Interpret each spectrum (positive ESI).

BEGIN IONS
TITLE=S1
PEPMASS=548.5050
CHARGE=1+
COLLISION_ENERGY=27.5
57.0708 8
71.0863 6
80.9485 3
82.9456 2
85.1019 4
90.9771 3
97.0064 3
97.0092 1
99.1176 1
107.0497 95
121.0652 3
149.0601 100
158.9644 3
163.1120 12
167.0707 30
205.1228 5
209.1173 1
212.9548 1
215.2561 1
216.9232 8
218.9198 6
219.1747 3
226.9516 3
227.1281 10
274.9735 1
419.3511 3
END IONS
[M+NH4]+ of C35H62O3; probably Irganox 1076, CCCCCCCCCCCCCCCCCCOC(=O)CCc1cc(C(C)(C)C)c(O)c(C(C)(C)C)c1 or a near isomer. Observed at 16.0 min.
Ranked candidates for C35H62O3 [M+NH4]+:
  Irganox 1076, CCCCCCCCCCCCCCCCCCOC(=O)CCc1cc(C(C)(C)C)c(O)c(C(C)(C)C)c1: 0.83
  something else: 0.17

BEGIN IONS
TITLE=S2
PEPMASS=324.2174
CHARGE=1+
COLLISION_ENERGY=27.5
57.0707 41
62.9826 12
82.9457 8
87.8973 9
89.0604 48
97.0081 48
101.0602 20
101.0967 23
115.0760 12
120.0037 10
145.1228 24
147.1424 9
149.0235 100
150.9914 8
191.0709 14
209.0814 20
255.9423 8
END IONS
Ion C18H30NO4+, likely [M+NH4]+ of C18H26O4; structure open. Class: Benzene and substituted derivatives. Observed at 16.0 min.
Ranked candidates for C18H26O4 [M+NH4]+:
  2-O-heptyl 1-O-propyl benzene-1,2-dicarboxylate, CCCCCCCOC(=O)c1ccccc1C(=O)OCCC: 0.16
  CCCOC(=O)c1ccccc1C(=O)OC(C(C)C)C(C)C: 0.06
  4-O-heptyl 1-O-propyl benzene-1,4-dicarboxylate, CCCCCCCOC(=O)c1ccc(C(=O)OCCC)cc1: 0.05
  3-O-heptyl 1-O-propyl benzene-1,3-dicarboxylate, CCCCCCCOC(=O)c1cccc(C(=O)OCCC)c1: 0.03
  something else: 0.70

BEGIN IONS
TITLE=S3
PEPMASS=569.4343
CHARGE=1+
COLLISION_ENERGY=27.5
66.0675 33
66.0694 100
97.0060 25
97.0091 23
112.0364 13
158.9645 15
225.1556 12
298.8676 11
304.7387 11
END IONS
Composition C35H62KO3+; not identified further. This ion alone may not settle the call. Much of the strong signal is not assigned to this ion. Observed at 16.0 min.

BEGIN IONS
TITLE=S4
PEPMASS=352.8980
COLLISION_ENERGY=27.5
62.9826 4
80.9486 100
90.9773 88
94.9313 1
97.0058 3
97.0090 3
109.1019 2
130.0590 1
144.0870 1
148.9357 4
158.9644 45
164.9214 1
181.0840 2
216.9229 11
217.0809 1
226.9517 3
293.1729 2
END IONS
Likely inorganic or metal-containing ion. Observed at 16.0 min.

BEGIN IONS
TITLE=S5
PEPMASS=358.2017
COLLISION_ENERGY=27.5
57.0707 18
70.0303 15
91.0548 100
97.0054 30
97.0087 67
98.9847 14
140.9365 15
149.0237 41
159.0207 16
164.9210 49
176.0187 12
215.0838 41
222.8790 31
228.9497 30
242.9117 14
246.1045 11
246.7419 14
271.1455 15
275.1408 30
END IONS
Tentative composition C21H28NO4+. A better scan would help confirm this. Much of the strong signal is not assigned to this ion. Observed at 16.0 min.

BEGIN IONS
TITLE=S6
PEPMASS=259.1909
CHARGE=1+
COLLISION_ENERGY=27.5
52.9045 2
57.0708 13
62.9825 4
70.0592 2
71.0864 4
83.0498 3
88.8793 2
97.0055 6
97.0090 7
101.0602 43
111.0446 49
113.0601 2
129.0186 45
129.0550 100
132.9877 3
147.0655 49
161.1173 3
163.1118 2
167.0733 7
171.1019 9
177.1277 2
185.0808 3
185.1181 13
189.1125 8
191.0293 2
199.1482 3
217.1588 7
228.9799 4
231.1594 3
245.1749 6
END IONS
Ion C14H27O4+, likely [M+H]+ of C14H26O4; structure open. Observed at 16.0 min.
Ranked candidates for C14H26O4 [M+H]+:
  Diisobutyl adipate, CC(C)COC(=O)CCCCC(=O)OCC(C)C: 0.30
  dibutyladipate, CCCCOC(=O)CCCCC(=O)OCCCC: 0.21
  something else: 0.49

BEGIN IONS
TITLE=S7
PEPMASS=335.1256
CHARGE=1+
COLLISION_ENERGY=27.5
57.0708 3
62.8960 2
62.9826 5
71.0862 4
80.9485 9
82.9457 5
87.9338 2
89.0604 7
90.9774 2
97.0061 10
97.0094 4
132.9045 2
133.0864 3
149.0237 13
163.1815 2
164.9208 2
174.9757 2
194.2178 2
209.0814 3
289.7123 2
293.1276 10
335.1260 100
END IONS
Composition C19H20NaO4+; not identified further. This ion alone may not settle the call. Observed at 16.1 min.

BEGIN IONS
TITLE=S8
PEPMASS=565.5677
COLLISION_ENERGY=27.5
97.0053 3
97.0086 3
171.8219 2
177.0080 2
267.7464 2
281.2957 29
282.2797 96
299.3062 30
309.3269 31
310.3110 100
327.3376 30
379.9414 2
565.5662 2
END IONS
[M+H]+ of C36H72N2O2; probably N-[2-(hexadecanoylamino)ethyl]octadecanamide, CCCCCCCCCCCCCCCCCC(=O)NCCNC(=O)CCCCCCCCCCCCCCC or a near isomer. Class: Fatty Acyls. Observed at 16.1 min.
Ranked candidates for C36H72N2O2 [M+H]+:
  N-[2-(hexadecanoylamino)ethyl]octadecanamide, CCCCCCCCCCCCCCCCCC(=O)NCCNC(=O)CCCCCCCCCCCCCCC: 0.73
  something else: 0.27

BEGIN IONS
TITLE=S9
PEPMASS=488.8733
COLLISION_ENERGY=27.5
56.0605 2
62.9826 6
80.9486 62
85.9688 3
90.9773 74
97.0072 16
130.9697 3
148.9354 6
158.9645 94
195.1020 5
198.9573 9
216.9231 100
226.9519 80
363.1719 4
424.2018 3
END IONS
Likely inorganic or metal-containing ion. Observed at 16.1 min.

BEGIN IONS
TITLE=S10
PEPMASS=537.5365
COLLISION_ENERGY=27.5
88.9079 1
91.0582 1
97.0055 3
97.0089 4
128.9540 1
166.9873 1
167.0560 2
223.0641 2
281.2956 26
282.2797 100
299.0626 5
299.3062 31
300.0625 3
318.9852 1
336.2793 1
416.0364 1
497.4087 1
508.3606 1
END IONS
[M+H]+ of C34H68N2O2; probably N-[2-(hexadecanoylamino)ethyl]hexadecanamide, CCCCCCCCCCCCCCCC(=O)NCCNC(=O)CCCCCCCCCCCCCCC or a near isomer. Observed at 16.1 min.
Ranked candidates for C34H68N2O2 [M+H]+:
  N-[2-(hexadecanoylamino)ethyl]hexadecanamide, CCCCCCCCCCCCCCCC(=O)NCCNC(=O)CCCCCCCCCCCCCCC: 0.73
  2-hexyl-N-[2-(2-hexyldecanoylamino)ethyl]decanamide, CCCCCCCCC(CCCCCC)C(=O)NCCNC(=O)C(CCCCCC)CCCCCCCC: 0.04
  something else: 0.23

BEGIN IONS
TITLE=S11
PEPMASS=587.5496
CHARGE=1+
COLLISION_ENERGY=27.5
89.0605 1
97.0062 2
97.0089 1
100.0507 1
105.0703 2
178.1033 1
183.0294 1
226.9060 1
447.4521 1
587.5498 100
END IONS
Composition C36H72N2NaO2+; not identified further. This ion alone may not settle the call. Observed at 16.1 min.

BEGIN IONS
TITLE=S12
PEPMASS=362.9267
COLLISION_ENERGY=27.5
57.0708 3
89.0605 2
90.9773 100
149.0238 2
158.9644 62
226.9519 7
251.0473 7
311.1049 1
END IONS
Probably not a sample metabolite as such: salt cluster ion, C5H5O10Na6+. Observed at 16.1 min.

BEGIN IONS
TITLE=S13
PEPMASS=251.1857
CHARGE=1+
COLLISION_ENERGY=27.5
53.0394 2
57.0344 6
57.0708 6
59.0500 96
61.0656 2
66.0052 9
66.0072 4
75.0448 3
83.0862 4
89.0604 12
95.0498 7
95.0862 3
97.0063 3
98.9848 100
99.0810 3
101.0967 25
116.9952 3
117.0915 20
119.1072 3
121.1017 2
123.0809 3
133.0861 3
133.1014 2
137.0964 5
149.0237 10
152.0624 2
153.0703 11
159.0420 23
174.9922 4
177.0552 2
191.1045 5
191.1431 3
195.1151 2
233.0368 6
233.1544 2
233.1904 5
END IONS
Ion C12H27O5+, likely [M+H]+ of C12H26O5; structure open. The spectrum may be mixed. Observed at 16.1 min.
Ranked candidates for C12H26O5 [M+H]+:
  Tetrapropylene glycol, CC(O)COC(C)COC(C)COC(C)CO: 0.31
  1-[2-[2-(2-hydroxypropoxy)propoxy]propoxy]propan-2-ol, CC(O)COCC(C)OCC(C)OCC(C)O: 0.06
  3-[3-[3-(3-hydroxypropoxy)propoxy]propoxy]propan-1-ol, OCCCOCCCOCCCOCCCO: 0.05
  CC(O)COC(C)COCC(C)OCC(C)O: 0.03
  something else: 0.55

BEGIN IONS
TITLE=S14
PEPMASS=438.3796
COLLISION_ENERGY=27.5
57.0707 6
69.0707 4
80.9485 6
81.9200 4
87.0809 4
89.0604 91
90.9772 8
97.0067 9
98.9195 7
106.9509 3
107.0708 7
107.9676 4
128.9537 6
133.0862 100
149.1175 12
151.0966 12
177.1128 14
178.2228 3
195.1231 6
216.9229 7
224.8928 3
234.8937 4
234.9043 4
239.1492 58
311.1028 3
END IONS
Ion C23H52NO6+, likely [M+NH4]+ of C23H48O6; structure open. Observed at 16.1 min.
Ranked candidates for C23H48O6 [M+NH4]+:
  2-[2-[2-[2-(2-tridecoxyethoxy)ethoxy]ethoxy]ethoxy]ethanol, CCCCCCCCCCCCCOCCOCCOCCOCCOCCO: 0.13
  CCCCCCCCCCCC(C)OCCOCCOCCOCCOCCO (in silico): 0.08
  CCCCCCCC(CCCCC)OCCOCCOCCOCCOCCO: 0.03
  something else: 0.76

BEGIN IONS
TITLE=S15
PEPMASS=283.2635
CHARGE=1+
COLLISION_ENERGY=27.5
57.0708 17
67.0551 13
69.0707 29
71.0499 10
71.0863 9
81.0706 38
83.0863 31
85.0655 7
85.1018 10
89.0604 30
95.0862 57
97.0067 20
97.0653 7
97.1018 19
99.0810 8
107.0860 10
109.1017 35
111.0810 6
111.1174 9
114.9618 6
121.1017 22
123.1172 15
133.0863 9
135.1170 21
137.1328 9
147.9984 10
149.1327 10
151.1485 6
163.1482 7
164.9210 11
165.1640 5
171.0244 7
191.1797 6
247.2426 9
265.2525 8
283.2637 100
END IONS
Mass differences fit H2O to 265.2525, 2 H2O to 247.2426. Ion C18H35O2+, likely [M+H]+ of C18H34O2; structure open. Observed at 16.1 min.

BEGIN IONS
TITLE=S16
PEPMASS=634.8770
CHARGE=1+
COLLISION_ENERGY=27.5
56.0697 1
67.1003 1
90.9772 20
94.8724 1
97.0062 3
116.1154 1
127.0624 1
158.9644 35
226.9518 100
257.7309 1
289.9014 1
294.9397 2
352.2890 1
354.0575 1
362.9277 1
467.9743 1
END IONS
Likely inorganic or metal-containing ion. Observed at 16.1 min.

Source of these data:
Species: Homo sapiens
Mass spectrometer: Thermo Q Exactive Orbitrap
Preparation in this study: 8 spheroids per sample; 3-phase extraction (hexane, ethyl acetate, ACN, aqueous) with SPLASH internal standards; reversed-phase C18 LC, Q Exactive Orbitrap, positive mode, dd-MS2.
Sample metadata: treatment: adipogenic differentiation cocktail; time: day 0; method: ACN phase; reversed phase C18; positive mode; extract: ACN phase; material: Adipocyte spheroids; strain: TERT-hWA
Project: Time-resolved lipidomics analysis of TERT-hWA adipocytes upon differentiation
